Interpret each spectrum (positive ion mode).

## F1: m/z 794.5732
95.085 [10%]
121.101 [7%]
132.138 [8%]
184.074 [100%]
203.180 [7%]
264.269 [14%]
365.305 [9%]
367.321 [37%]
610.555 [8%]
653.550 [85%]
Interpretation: Fragments with one fitting formula: 132.138 C7H18NO+, 121.101 C9H13+, 95.085 C7H11+. Retention 1287 s.

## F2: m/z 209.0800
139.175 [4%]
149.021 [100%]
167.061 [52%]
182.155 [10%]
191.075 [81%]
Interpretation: Ion formula probably C11H13O4+. Some main peaks are unassigned, so the spectrum may be mixed. Retention 1416 s.

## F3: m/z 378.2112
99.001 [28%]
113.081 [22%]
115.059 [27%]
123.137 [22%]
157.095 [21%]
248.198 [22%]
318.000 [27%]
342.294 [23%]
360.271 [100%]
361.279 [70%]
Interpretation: Not annotated. Retention 1435 s.

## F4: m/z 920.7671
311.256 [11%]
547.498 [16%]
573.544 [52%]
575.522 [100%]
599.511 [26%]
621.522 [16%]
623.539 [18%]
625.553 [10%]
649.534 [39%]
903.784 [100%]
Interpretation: Ion formula probably C59H102NO6+. Retention 1614 s.

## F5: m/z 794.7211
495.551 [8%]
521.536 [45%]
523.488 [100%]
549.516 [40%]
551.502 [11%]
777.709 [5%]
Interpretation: Ion formula probably C49H96NO6+. Retention 1642 s.

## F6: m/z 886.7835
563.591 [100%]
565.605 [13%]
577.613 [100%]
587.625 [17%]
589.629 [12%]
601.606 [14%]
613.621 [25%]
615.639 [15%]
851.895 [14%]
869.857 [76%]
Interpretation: Ion formula probably C56H104NO6+. Retention 1672 s.

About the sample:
Species: Homo sapiens
Mass spectrometer: LTQ Orbitrap Velos
This injection: time: 0 h; material: hepatocarcinoma cell line cells; treatment: mock infection (no virus); method: lipidomics LC-MS/MS positive mode, LTQ Orbitrap Velos; extract: chloroform/methanol lipid phase (MPLEx)
Dataset: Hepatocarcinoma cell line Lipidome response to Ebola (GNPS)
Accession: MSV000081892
